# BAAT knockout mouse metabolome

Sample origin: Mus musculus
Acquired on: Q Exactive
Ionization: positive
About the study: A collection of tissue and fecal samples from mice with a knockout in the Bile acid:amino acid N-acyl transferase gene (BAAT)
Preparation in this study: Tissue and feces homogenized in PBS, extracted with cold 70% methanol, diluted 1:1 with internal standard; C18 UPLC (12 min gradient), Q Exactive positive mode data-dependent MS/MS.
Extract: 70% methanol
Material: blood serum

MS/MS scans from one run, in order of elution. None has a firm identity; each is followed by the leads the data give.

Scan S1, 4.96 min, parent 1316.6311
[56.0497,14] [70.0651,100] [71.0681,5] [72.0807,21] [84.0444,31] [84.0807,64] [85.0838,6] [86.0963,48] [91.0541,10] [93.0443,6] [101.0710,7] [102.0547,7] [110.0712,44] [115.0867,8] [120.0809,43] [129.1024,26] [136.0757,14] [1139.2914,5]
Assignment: Low-mass fragments fit 136.0757 C8H10NO+, 129.1024 C6H13N2O+, 120.0809 C8H10N+, 115.0867 C5H11N2O+, 110.0712 C5H8N3+, 102.0547 C4H8NO2+, 101.0710 C4H9N2O+, 93.0443 C5H5N2+, 91.0541 C7H7+, 86.0963 C5H12N+, 84.0807 C5H10N+, 84.0444 C4H6NO+, 72.0807 C4H10N+, 70.0651 C4H8N+, 56.0497 C3H6N+. No confident formula. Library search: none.

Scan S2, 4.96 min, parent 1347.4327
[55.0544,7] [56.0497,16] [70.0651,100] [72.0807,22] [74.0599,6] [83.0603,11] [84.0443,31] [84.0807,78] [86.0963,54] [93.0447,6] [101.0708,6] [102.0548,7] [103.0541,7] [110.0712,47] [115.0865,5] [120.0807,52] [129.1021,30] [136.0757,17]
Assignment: Low-mass fragments fit 136.0757 C8H10NO+, 129.1021 C6H13N2O+, 120.0807 C8H10N+, 115.0865 C5H11N2O+, 110.0712 C5H8N3+, 103.0541 C8H7+, 102.0548 C4H8NO2+, 101.0708 C4H9N2O+, 93.0447 C5H5N2+, 86.0963 C5H12N+, 84.0807 C5H10N+, 84.0443 C4H6NO+, 83.0603 C4H7N2+, 74.0599 C3H8NO+, 72.0807 C4H10N+, 70.0651 C4H8N+, 56.0497 C3H6N+, 55.0544 C4H7+. No confident formula. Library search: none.

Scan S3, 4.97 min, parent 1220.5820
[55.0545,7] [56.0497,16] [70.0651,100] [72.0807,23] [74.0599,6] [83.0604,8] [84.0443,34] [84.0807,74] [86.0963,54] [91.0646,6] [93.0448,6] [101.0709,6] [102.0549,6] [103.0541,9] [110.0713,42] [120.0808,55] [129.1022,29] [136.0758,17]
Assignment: Low-mass fragments fit 136.0758 C8H10NO+, 129.1022 C6H13N2O+, 120.0808 C8H10N+, 110.0713 C5H8N3+, 103.0541 C8H7+, 102.0549 C4H8NO2+, 101.0709 C4H9N2O+, 93.0448 C5H5N2+, 86.0963 C5H12N+, 84.0807 C5H10N+, 84.0443 C4H6NO+, 83.0604 C4H7N2+, 74.0599 C3H8NO+, 72.0807 C4H10N+, 70.0651 C4H8N+, 56.0497 C3H6N+, 55.0545 C4H7+. No confident formula. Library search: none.

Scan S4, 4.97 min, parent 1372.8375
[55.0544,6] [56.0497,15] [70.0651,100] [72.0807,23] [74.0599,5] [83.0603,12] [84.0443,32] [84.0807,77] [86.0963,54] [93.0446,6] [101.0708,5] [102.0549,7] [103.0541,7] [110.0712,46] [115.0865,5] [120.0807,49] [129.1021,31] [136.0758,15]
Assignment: Low-mass fragments fit 136.0758 C8H10NO+, 129.1021 C6H13N2O+, 120.0807 C8H10N+, 115.0865 C5H11N2O+, 110.0712 C5H8N3+, 103.0541 C8H7+, 102.0549 C4H8NO2+, 101.0708 C4H9N2O+, 93.0446 C5H5N2+, 86.0963 C5H12N+, 84.0807 C5H10N+, 84.0443 C4H6NO+, 83.0603 C4H7N2+, 74.0599 C3H8NO+, 72.0807 C4H10N+, 70.0651 C4H8N+, 56.0497 C3H6N+, 55.0544 C4H7+. No confident formula. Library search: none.

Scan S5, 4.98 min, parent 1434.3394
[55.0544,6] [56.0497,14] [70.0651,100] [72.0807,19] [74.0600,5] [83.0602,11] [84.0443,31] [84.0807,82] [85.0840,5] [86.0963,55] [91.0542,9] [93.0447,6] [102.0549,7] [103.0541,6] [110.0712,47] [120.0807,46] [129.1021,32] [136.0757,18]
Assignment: Low-mass fragments fit 136.0757 C8H10NO+, 129.1021 C6H13N2O+, 120.0807 C8H10N+, 110.0712 C5H8N3+, 103.0541 C8H7+, 102.0549 C4H8NO2+, 93.0447 C5H5N2+, 91.0542 C7H7+, 86.0963 C5H12N+, 84.0807 C5H10N+, 84.0443 C4H6NO+, 83.0602 C4H7N2+, 74.0600 C3H8NO+, 72.0807 C4H10N+, 70.0651 C4H8N+, 56.0497 C3H6N+, 55.0544 C4H7+. No confident formula. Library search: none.

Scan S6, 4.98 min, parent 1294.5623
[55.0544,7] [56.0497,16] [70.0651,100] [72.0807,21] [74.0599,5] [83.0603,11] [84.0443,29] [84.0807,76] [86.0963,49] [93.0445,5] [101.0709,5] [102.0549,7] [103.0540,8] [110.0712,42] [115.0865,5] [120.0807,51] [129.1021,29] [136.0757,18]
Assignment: Low-mass fragments fit 136.0757 C8H10NO+, 129.1021 C6H13N2O+, 120.0807 C8H10N+, 110.0712 C5H8N3+, 103.0540 C8H7+, 102.0549 C4H8NO2+, 101.0709 C4H9N2O+, 86.0963 C5H12N+, 84.0807 C5H10N+, 84.0443 C4H6NO+, 83.0603 C4H7N2+, 74.0599 C3H8NO+, 72.0807 C4H10N+, 70.0651 C4H8N+, 56.0497 C3H6N+, 55.0544 C4H7+. No confident formula. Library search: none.

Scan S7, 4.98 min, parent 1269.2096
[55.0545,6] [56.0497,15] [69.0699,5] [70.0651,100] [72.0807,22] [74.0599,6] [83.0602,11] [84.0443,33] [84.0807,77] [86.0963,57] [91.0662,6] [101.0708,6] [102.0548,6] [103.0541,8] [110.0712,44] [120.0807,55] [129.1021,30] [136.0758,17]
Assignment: Low-mass fragments fit 136.0758 C8H10NO+, 129.1021 C6H13N2O+, 120.0807 C8H10N+, 110.0712 C5H8N3+, 103.0541 C8H7+, 102.0548 C4H8NO2+, 101.0708 C4H9N2O+, 86.0963 C5H12N+, 84.0807 C5H10N+, 84.0443 C4H6NO+, 83.0602 C4H7N2+, 74.0599 C3H8NO+, 72.0807 C4H10N+, 70.0651 C4H8N+, 69.0699 C5H9+, 56.0497 C3H6N+, 55.0545 C4H7+. No confident formula. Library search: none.

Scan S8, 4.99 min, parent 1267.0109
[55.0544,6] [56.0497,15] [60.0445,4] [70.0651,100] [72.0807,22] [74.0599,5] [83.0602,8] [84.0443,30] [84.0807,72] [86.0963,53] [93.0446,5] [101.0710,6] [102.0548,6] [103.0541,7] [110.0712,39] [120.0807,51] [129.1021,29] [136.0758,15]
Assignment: Low-mass fragments fit 136.0758 C8H10NO+, 129.1021 C6H13N2O+, 120.0807 C8H10N+, 110.0712 C5H8N3+, 103.0541 C8H7+, 102.0548 C4H8NO2+, 101.0710 C4H9N2O+, 93.0446 C5H5N2+, 86.0963 C5H12N+, 84.0807 C5H10N+, 84.0443 C4H6NO+, 83.0602 C4H7N2+, 72.0807 C4H10N+, 70.0651 C4H8N+, 56.0497 C3H6N+, 55.0544 C4H7+. No confident formula. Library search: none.

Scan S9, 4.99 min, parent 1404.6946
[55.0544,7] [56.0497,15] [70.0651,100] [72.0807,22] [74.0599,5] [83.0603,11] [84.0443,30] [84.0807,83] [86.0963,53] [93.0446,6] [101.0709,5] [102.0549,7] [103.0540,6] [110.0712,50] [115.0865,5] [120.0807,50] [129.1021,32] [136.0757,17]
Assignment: Low-mass fragments fit 136.0757 C8H10NO+, 129.1021 C6H13N2O+, 120.0807 C8H10N+, 110.0712 C5H8N3+, 103.0540 C8H7+, 102.0549 C4H8NO2+, 101.0709 C4H9N2O+, 93.0446 C5H5N2+, 86.0963 C5H12N+, 84.0807 C5H10N+, 84.0443 C4H6NO+, 83.0603 C4H7N2+, 72.0807 C4H10N+, 70.0651 C4H8N+, 56.0497 C3H6N+, 55.0544 C4H7+. No confident formula. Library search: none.

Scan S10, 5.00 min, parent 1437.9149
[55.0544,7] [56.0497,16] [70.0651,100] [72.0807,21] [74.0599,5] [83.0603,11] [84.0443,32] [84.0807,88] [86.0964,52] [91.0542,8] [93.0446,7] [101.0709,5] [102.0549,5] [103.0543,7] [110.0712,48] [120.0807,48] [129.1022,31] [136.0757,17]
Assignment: Low-mass fragments fit 136.0757 C8H10NO+, 129.1022 C6H13N2O+, 120.0807 C8H10N+, 110.0712 C5H8N3+, 103.0543 C8H7+, 102.0549 C4H8NO2+, 93.0446 C5H5N2+, 91.0542 C7H7+, 86.0964 C5H12N+, 84.0807 C5H10N+, 84.0443 C4H6NO+, 83.0603 C4H7N2+, 74.0599 C3H8NO+, 72.0807 C4H10N+, 70.0651 C4H8N+, 56.0497 C3H6N+, 55.0544 C4H7+. No confident formula. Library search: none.

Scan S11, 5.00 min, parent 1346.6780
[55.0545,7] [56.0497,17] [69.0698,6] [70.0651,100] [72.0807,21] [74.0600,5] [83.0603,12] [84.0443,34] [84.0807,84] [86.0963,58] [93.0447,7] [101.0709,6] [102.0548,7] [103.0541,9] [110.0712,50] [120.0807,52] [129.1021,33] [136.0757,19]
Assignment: Low-mass fragments fit 136.0757 C8H10NO+, 129.1021 C6H13N2O+, 120.0807 C8H10N+, 110.0712 C5H8N3+, 103.0541 C8H7+, 102.0548 C4H8NO2+, 101.0709 C4H9N2O+, 93.0447 C5H5N2+, 86.0963 C5H12N+, 84.0807 C5H10N+, 84.0443 C4H6NO+, 83.0603 C4H7N2+, 74.0600 C3H8NO+, 72.0807 C4H10N+, 70.0651 C4H8N+, 69.0698 C5H9+, 56.0497 C3H6N+, 55.0545 C4H7+. No confident formula. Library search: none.

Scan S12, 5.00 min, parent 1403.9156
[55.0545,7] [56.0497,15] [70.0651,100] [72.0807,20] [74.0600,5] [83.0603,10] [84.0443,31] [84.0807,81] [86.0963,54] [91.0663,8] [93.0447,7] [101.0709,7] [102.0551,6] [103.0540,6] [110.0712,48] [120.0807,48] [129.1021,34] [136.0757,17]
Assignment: Low-mass fragments fit 136.0757 C8H10NO+, 129.1021 C6H13N2O+, 120.0807 C8H10N+, 110.0712 C5H8N3+, 103.0540 C8H7+, 102.0551 C4H8NO2+, 101.0709 C4H9N2O+, 93.0447 C5H5N2+, 86.0963 C5H12N+, 84.0807 C5H10N+, 84.0443 C4H6NO+, 83.0603 C4H7N2+, 74.0600 C3H8NO+, 72.0807 C4H10N+, 70.0651 C4H8N+, 56.0497 C3H6N+, 55.0545 C4H7+. No confident formula. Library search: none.

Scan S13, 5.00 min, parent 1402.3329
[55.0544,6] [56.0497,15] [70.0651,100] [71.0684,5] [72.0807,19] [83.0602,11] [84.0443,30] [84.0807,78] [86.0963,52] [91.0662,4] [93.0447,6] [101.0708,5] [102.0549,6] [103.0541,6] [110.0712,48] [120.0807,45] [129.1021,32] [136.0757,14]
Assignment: Low-mass fragments fit 136.0757 C8H10NO+, 129.1021 C6H13N2O+, 120.0807 C8H10N+, 110.0712 C5H8N3+, 103.0541 C8H7+, 102.0549 C4H8NO2+, 101.0708 C4H9N2O+, 93.0447 C5H5N2+, 86.0963 C5H12N+, 84.0807 C5H10N+, 84.0443 C4H6NO+, 83.0602 C4H7N2+, 72.0807 C4H10N+, 70.0651 C4H8N+, 56.0497 C3H6N+, 55.0544 C4H7+. No confident formula. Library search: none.

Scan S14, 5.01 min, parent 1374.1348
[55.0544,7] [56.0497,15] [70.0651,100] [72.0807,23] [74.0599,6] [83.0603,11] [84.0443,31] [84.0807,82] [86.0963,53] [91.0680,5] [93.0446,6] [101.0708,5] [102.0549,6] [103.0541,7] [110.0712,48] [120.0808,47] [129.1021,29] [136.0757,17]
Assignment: Low-mass fragments fit 136.0757 C8H10NO+, 129.1021 C6H13N2O+, 120.0808 C8H10N+, 110.0712 C5H8N3+, 103.0541 C8H7+, 102.0549 C4H8NO2+, 93.0446 C5H5N2+, 86.0963 C5H12N+, 84.0807 C5H10N+, 84.0443 C4H6NO+, 83.0603 C4H7N2+, 74.0599 C3H8NO+, 72.0807 C4H10N+, 70.0651 C4H8N+, 56.0497 C3H6N+, 55.0544 C4H7+. No confident formula. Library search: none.

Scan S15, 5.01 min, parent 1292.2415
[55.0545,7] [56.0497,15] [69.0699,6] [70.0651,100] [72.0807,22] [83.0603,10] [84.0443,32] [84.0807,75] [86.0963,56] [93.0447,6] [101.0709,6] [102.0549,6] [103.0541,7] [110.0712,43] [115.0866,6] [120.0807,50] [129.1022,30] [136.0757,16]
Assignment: Low-mass fragments fit 136.0757 C8H10NO+, 129.1022 C6H13N2O+, 120.0807 C8H10N+, 115.0866 C5H11N2O+, 110.0712 C5H8N3+, 103.0541 C8H7+, 102.0549 C4H8NO2+, 101.0709 C4H9N2O+, 93.0447 C5H5N2+, 86.0963 C5H12N+, 84.0807 C5H10N+, 84.0443 C4H6NO+, 83.0603 C4H7N2+, 72.0807 C4H10N+, 70.0651 C4H8N+, 69.0699 C5H9+, 56.0497 C3H6N+, 55.0545 C4H7+. No confident formula. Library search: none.

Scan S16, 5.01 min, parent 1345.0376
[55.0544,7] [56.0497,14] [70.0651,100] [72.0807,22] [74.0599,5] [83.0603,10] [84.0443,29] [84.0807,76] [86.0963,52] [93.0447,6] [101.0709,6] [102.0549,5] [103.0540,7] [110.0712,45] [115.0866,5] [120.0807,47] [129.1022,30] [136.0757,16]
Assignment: Low-mass fragments fit 136.0757 C8H10NO+, 129.1022 C6H13N2O+, 120.0807 C8H10N+, 110.0712 C5H8N3+, 103.0540 C8H7+, 102.0549 C4H8NO2+, 101.0709 C4H9N2O+, 93.0447 C5H5N2+, 86.0963 C5H12N+, 84.0807 C5H10N+, 84.0443 C4H6NO+, 83.0603 C4H7N2+, 72.0807 C4H10N+, 70.0651 C4H8N+, 56.0497 C3H6N+, 55.0544 C4H7+. No confident formula. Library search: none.

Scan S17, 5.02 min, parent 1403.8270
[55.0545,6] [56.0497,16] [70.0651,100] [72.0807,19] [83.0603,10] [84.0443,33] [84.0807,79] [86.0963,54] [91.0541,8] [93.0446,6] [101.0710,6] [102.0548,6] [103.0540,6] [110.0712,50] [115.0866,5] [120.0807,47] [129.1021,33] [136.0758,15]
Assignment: Likely formula C35H55N7O8 ([2M+H]+, ion C70H111N14O16+). This ion alone may not settle the call. (p = 0.75).
Annotated peaks: m/z 55.0545 C4H7+; m/z 56.0497 C3H6N+; m/z 70.0651 C4H8N+; m/z 72.0807 C4H10N+; m/z 83.0603 C4H7N2+; m/z 84.0443 C4H6NO+; m/z 84.0807 C5H10N+; m/z 86.0963 C5H12N+; m/z 91.0541 C7H7+; m/z 93.0446 C5H5N2+; m/z 101.0710 C4H9N2O+; m/z 102.0548 C4H8NO2+; m/z 103.0540 C8H7+; m/z 110.0712 C5H8N3+; m/z 115.0866 C5H11N2O+; m/z 120.0807 C8H10N+; m/z 129.1021 C6H13N2O+; m/z 136.0758 C8H10NO+

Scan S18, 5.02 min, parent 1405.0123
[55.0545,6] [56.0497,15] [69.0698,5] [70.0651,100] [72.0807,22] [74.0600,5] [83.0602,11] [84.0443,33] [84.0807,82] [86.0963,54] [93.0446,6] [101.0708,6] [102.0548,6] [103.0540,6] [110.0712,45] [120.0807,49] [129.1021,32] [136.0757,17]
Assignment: Low-mass fragments fit 136.0757 C8H10NO+, 129.1021 C6H13N2O+, 120.0807 C8H10N+, 110.0712 C5H8N3+, 103.0540 C8H7+, 102.0548 C4H8NO2+, 101.0708 C4H9N2O+, 93.0446 C5H5N2+, 86.0963 C5H12N+, 84.0807 C5H10N+, 84.0443 C4H6NO+, 83.0602 C4H7N2+, 74.0600 C3H8NO+, 72.0807 C4H10N+, 70.0651 C4H8N+, 69.0698 C5H9+, 56.0497 C3H6N+, 55.0545 C4H7+. No confident formula. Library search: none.

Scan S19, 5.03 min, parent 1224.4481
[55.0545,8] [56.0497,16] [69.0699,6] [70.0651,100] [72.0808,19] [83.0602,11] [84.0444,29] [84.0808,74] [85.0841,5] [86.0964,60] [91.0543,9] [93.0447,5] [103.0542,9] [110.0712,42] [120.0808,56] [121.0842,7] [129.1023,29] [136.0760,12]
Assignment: Low-mass fragments fit 136.0760 C8H10NO+, 129.1023 C6H13N2O+, 120.0808 C8H10N+, 110.0712 C5H8N3+, 103.0542 C8H7+, 91.0543 C7H7+, 86.0964 C5H12N+, 84.0808 C5H10N+, 84.0444 C4H6NO+, 83.0602 C4H7N2+, 72.0808 C4H10N+, 70.0651 C4H8N+, 69.0699 C5H9+, 56.0497 C3H6N+, 55.0545 C4H7+. No confident formula. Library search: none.

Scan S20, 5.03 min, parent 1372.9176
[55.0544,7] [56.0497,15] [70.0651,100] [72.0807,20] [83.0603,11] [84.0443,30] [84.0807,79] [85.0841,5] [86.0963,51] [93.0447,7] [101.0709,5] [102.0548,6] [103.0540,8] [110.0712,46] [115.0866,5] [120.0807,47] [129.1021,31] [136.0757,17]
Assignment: Low-mass fragments fit 136.0757 C8H10NO+, 129.1021 C6H13N2O+, 120.0807 C8H10N+, 110.0712 C5H8N3+, 103.0540 C8H7+, 102.0548 C4H8NO2+, 101.0709 C4H9N2O+, 93.0447 C5H5N2+, 86.0963 C5H12N+, 84.0807 C5H10N+, 84.0443 C4H6NO+, 83.0603 C4H7N2+, 72.0807 C4H10N+, 70.0651 C4H8N+, 56.0497 C3H6N+, 55.0544 C4H7+. No confident formula. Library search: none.

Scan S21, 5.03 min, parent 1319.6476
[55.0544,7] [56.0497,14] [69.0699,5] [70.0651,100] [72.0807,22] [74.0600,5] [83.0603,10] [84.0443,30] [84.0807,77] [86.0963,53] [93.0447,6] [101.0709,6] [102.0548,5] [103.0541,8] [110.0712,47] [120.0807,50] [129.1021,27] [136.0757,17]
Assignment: Low-mass fragments fit 136.0757 C8H10NO+, 129.1021 C6H13N2O+, 120.0807 C8H10N+, 110.0712 C5H8N3+, 103.0541 C8H7+, 101.0709 C4H9N2O+, 93.0447 C5H5N2+, 86.0963 C5H12N+, 84.0807 C5H10N+, 84.0443 C4H6NO+, 83.0603 C4H7N2+, 74.0600 C3H8NO+, 72.0807 C4H10N+, 70.0651 C4H8N+, 56.0497 C3H6N+, 55.0544 C4H7+. No confident formula. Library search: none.

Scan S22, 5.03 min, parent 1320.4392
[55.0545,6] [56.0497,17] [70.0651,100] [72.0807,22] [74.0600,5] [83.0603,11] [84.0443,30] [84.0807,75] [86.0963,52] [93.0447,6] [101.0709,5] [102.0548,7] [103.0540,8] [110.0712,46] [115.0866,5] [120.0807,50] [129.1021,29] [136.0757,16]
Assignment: Low-mass fragments fit 136.0757 C8H10NO+, 129.1021 C6H13N2O+, 120.0807 C8H10N+, 110.0712 C5H8N3+, 103.0540 C8H7+, 102.0548 C4H8NO2+, 101.0709 C4H9N2O+, 93.0447 C5H5N2+, 86.0963 C5H12N+, 84.0807 C5H10N+, 84.0443 C4H6NO+, 83.0603 C4H7N2+, 72.0807 C4H10N+, 70.0651 C4H8N+, 56.0497 C3H6N+, 55.0545 C4H7+. No confident formula. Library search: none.

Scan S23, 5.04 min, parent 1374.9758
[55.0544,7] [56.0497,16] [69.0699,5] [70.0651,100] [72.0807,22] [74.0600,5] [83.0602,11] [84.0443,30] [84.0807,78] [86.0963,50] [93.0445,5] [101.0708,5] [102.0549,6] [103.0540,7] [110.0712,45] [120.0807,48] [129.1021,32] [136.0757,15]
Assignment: Low-mass fragments fit 136.0757 C8H10NO+, 129.1021 C6H13N2O+, 120.0807 C8H10N+, 110.0712 C5H8N3+, 103.0540 C8H7+, 102.0549 C4H8NO2+, 93.0445 C5H5N2+, 86.0963 C5H12N+, 84.0807 C5H10N+, 84.0443 C4H6NO+, 83.0602 C4H7N2+, 72.0807 C4H10N+, 70.0651 C4H8N+, 56.0497 C3H6N+, 55.0544 C4H7+. No confident formula. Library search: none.

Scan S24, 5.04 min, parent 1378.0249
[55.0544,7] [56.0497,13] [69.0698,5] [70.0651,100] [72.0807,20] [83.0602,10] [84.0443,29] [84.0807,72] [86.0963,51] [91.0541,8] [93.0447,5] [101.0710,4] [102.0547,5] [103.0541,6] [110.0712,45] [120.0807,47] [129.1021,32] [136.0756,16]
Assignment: Low-mass fragments fit 136.0756 C8H10NO+, 129.1021 C6H13N2O+, 120.0807 C8H10N+, 110.0712 C5H8N3+, 103.0541 C8H7+, 102.0547 C4H8NO2+, 91.0541 C7H7+, 86.0963 C5H12N+, 84.0807 C5H10N+, 84.0443 C4H6NO+, 83.0602 C4H7N2+, 72.0807 C4H10N+, 70.0651 C4H8N+, 56.0497 C3H6N+, 55.0544 C4H7+. No confident formula. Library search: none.

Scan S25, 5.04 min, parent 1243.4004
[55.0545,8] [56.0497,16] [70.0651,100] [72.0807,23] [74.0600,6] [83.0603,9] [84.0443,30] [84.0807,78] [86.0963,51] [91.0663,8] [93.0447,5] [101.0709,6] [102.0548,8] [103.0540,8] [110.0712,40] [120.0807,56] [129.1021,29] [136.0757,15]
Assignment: Low-mass fragments fit 136.0757 C8H10NO+, 129.1021 C6H13N2O+, 120.0807 C8H10N+, 110.0712 C5H8N3+, 103.0540 C8H7+, 102.0548 C4H8NO2+, 101.0709 C4H9N2O+, 93.0447 C5H5N2+, 86.0963 C5H12N+, 84.0807 C5H10N+, 84.0443 C4H6NO+, 83.0603 C4H7N2+, 74.0600 C3H8NO+, 72.0807 C4H10N+, 70.0651 C4H8N+, 56.0497 C3H6N+, 55.0545 C4H7+. No confident formula. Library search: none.
